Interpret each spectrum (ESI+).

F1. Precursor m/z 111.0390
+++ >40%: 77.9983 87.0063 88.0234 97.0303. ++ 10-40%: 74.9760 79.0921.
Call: No annotation. Observed at 128 s.

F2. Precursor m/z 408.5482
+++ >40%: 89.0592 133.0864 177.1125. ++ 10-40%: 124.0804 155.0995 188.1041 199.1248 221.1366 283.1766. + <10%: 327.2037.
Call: Low-mass fragments fit 89.0592 C4H9O2+. Observed at 216 s.

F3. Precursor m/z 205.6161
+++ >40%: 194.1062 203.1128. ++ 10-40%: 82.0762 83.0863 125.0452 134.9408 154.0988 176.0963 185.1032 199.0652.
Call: Unassigned. Observed at 249 s.

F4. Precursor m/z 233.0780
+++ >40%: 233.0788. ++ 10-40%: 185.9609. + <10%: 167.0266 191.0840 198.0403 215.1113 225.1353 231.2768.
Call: Ion formula probably C11H14NaO4+. Observed at 297 s.

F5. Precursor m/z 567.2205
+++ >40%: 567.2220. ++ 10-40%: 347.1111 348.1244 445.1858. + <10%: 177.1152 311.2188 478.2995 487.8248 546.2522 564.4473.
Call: Ion formula probably C29H36NaO10+. Observed at 380 s.

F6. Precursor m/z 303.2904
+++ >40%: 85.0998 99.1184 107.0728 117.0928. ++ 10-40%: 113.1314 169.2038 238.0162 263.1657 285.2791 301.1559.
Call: Neutral losses: H2O to 285.2791. Low-mass fragments fit 117.0928 C6H13O2+, 113.1314 C8H17+, 99.1184 C7H15+, 85.0998 C6H13+. Observed at 445 s.

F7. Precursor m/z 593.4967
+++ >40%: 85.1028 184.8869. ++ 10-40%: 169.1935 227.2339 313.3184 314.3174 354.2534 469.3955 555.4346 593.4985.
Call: Low-mass fragments fit 169.1935 C12H25+, 85.1028 C6H13+. Observed at 518 s.

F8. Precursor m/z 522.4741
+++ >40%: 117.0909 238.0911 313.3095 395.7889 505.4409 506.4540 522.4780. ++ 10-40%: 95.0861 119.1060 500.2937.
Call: Low-mass fragments fit 119.1060 C6H15O2+, 95.0861 C7H11+. Observed at 526 s.

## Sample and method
Source: Homo sapiens
Acquired on: maXis
This injection: method: C18 reverse phase, ESI positive, maXis; material: facial skin swab; extract: ethanol-water 1:1; clinical group: healthy
Project: Shiseido skin samples
